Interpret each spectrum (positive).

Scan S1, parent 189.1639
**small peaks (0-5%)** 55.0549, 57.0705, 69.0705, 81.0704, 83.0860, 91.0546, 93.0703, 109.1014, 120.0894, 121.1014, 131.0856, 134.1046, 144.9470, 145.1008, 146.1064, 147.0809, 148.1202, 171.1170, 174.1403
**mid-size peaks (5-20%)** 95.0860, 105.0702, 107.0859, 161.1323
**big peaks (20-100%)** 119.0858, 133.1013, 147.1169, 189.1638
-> Possibly a dimer of the ion at 95.0860. Low-mass fragments fit 161.1323 C12H17+, 147.1169 C11H15+, 131.0856 C10H11+, 119.0858 C9H11+, 109.1014 C8H13+, 107.0859 C8H11+, 105.0702 C8H9+, 95.0860 C7H11+, 93.0703 C7H9+, 91.0546 C7H7+, 83.0860 C6H11+, 81.0704 C6H9+. RT = 283 s

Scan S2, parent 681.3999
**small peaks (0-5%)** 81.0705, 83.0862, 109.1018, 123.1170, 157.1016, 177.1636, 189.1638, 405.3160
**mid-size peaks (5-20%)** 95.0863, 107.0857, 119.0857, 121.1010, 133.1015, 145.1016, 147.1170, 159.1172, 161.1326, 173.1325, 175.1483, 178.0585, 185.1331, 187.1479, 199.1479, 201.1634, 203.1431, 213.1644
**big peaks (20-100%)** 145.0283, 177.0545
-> Low-mass fragments fit 173.1325 C13H17+, 161.1326 C12H17+, 159.1172 C12H15+, 147.1170 C11H15+, 145.1016 C11H13+, 119.0857 C9H11+, 107.0857 C8H11+. RT = 287 s

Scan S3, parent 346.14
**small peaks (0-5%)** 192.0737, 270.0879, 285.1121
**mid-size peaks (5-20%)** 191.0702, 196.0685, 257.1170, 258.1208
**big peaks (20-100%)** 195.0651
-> Not annotated. RT = 296 s

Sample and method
Sample origin: Euphorbiaceae
Mass spectrometer: Q-Exactive Plus
Study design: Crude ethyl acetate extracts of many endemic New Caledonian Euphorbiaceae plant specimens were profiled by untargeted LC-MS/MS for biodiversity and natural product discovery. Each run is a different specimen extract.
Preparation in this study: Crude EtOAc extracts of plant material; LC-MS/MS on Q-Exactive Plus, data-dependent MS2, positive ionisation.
Method: Q-Exactive Plus, ddMS2, positive mode
Setting: New Caledonia
Material: plant crude extract
Extract: ethyl acetate
Study: New Caledonian Euphorbiaceae part2
